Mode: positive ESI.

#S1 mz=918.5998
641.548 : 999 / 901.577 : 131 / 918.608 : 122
A weak lead: PI 39:4, C48H85O13P, [M+NH4]+. (p = 0.68). tR 356 s.
Peak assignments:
  901.577 = C48H86O13P+
  918.608 = C48H89NO13P+ (precursor)

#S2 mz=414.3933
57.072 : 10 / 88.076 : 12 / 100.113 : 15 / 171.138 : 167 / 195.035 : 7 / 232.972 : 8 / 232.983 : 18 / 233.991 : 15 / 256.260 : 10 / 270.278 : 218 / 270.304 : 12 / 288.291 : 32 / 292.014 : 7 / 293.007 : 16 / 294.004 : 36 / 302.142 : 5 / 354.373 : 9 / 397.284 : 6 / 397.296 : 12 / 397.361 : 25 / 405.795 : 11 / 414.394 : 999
Tentative formulas, best first: C25H52NO3+ 0.61. If right, neutral C25H51NO3, [M+H]+. Under C25H52NO3+: main product ions: 354.373 C23H48NO+, 288.291 C17H38NO2+, 270.278 C17H36NO+, 171.138 C10H19O2+, 100.113 C6H14N+, 88.076 C4H10NO+. tR 309 s.

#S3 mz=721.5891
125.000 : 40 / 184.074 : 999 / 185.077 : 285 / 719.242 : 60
A weak lead: SM 34:0;O3, C39H81N2O7P, [M+H]+. A better scan would help confirm this. (p = 0.60). tR 378 s.
Peak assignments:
  125.000 = C2H6O4P+
  184.074 = C5H15NO4P+

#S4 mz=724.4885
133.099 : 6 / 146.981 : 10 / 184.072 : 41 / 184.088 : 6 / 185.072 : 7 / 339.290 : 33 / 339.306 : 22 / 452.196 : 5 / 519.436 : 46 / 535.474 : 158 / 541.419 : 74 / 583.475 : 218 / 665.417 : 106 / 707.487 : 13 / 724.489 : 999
Ion formula probably C40H71NO8P+. A better scan would help confirm this. (p = 0.71). tR 296 s.
Peak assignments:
  339.290 = C21H39O3+
  339.306 = C25H39+
  535.474 = C34H63O4+
  583.475 = C38H63O4+
  665.417 = C37H62O8P+
  724.489 = C40H71NO8P+ (precursor)

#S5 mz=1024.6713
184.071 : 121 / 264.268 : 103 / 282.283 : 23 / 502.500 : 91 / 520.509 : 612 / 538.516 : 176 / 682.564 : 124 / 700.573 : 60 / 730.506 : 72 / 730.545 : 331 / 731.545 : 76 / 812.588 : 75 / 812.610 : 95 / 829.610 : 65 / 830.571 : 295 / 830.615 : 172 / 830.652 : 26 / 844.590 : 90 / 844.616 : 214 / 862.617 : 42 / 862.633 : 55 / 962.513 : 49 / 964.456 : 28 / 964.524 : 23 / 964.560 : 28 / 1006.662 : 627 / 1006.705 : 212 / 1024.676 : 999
The ion is C52H98NO18+. A better scan would help confirm this. tR 346 s.

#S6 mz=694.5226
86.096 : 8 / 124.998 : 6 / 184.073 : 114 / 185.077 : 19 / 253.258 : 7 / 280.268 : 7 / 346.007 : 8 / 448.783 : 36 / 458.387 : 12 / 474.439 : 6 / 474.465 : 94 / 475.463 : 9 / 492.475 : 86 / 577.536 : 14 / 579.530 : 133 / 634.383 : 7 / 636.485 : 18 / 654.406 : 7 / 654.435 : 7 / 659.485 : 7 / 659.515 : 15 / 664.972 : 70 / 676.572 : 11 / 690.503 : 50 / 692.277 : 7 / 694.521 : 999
Reads as inorganic or metal-containing ion. A better scan would help confirm this. (p = 0.55). tR 314 s.

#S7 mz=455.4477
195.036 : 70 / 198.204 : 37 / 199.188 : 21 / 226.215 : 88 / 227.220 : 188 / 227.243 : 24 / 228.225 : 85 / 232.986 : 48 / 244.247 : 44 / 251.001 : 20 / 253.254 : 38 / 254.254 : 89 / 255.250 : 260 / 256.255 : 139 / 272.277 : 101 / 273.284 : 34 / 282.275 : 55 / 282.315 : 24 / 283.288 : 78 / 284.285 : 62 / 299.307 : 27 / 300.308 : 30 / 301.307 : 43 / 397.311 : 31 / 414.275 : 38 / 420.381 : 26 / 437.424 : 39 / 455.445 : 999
Ion formula probably C28H57N2O2+. What was isolated is the M+2 isotope of that ion. tR 306 s.

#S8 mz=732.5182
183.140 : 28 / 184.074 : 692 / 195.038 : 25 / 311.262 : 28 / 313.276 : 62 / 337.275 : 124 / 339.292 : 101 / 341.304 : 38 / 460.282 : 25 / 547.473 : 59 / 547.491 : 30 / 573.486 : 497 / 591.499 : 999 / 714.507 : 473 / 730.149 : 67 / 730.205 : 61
Ion formula probably C39H75NO9P+. Likely class: Glycerophospholipids. (p = 0.88). tR 302 s.
Peak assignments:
  184.074 = C5H15NO4P+
  313.276 = C19H37O3+
  337.275 = C21H37O3+
  339.292 = C21H39O3+
  547.473 = C35H63O4+
  573.486 = C37H65O4+
  591.499 = C37H67O5+
  714.507 = C39H73NO8P+

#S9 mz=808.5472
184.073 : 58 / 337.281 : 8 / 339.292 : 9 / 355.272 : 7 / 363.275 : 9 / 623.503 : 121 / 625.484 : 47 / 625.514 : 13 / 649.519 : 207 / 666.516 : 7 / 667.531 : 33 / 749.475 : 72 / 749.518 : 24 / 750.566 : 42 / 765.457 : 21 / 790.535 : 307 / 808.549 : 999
Ion formula probably C43H80NNaO9P+. This ion alone may not settle the call. (p = 0.63). tR 303 s.
Peak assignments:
  749.475 = C40H71NaO9P+
  749.518 = C43H74O8P+
  790.535 = C43H78NNaO8P+
  808.549 = C43H80NNaO9P+ (precursor)

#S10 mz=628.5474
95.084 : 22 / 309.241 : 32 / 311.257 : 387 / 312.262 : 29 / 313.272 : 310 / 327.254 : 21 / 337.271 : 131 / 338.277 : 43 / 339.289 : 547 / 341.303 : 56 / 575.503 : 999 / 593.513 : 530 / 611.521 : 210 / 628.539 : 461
Ion formula probably C37H74NO6+. tR 364 s.
Peak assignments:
  311.257 = C19H35O3+
  339.289 = C21H39O3+
  575.503 = C37H67O4+
  593.513 = C37H69O5+

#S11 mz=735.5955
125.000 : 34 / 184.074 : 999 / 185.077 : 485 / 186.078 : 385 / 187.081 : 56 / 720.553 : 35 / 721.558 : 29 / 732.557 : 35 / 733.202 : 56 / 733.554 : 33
Ion formula probably C40H84N2O7P+. (p = 0.83). tR 374 s.
Peak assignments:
  184.074 = C5H15NO4P+
  186.078 = C8H12NO4+

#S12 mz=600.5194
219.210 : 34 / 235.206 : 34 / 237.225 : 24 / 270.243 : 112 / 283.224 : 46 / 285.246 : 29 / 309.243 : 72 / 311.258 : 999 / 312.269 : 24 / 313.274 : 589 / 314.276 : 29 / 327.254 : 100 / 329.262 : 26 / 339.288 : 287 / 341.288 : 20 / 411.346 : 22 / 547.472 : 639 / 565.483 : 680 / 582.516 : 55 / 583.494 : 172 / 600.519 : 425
Ion formula probably C35H70NO6+. tR 336 s.
Peak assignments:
  270.243 = C16H32NO2+
  309.243 = C19H33O3+
  311.258 = C19H35O3+
  313.274 = C19H37O3+
  327.254 = C19H35O4+
  339.288 = C21H39O3+
  547.472 = C35H63O4+
  565.483 = C35H65O5+
  583.494 = C35H67O6+
  600.519 = C35H70NO6+ (precursor)

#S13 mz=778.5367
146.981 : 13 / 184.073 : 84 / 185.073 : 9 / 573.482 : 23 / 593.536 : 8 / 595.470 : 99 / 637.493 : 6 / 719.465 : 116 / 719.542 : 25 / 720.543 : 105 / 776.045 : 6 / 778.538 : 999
Likely the lipid PC 36:6 (C44H76NO8P, [M+H]+). (p = 0.75). tR 355 s.
Peak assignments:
  184.073 = C5H15NO4P+
  719.465 = C41H68O8P+
  719.542 = C43H76O6P+
  778.538 = C44H77NO8P+ (precursor)

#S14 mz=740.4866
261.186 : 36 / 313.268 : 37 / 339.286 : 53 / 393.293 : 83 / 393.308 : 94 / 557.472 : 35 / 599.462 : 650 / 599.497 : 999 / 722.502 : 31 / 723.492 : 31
Ion formula probably C40H71NO9P+. (p = 0.71). tR 299 s.
Peak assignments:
  599.462 = C38H64O3P+

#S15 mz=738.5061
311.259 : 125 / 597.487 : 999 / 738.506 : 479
The ion is C41H73NO8P+. tR 354 s.

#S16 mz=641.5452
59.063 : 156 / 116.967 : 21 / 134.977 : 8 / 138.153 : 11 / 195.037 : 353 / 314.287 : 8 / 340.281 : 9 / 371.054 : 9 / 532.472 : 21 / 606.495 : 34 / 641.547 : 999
The ion is C37H73N2O6+. This ion alone may not settle the call. tR 334 s.

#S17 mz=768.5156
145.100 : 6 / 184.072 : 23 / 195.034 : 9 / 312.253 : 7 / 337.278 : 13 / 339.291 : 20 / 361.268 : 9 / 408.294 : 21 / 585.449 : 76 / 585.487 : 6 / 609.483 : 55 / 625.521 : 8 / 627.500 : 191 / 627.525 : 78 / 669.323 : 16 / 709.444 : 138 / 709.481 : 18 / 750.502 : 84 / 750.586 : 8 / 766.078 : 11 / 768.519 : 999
Neutral losses: C3H9N to 709.444, C2H8NO4P to 627.500. tR 302 s.

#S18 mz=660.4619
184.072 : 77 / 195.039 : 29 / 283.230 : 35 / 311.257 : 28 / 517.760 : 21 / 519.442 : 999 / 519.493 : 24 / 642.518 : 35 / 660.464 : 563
Ion formula probably C35H67NO8P+. (p = 0.76). tR 307 s.
Peak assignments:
  519.442 = C33H59O4+
  660.464 = C35H67NO8P+ (precursor)

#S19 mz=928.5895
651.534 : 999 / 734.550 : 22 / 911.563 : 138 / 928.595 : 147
A weak lead: PI 40:6, C49H83O13P, [M+NH4]+. (p = 0.58). tR 336 s.
Peak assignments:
  911.563 = C49H84O13P+
  928.595 = C49H87NO13P+ (precursor)

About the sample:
Organism: Homo sapiens
Strain: Huh-7
Method: positive mode QTOF
Material: cultured liver cells
Project: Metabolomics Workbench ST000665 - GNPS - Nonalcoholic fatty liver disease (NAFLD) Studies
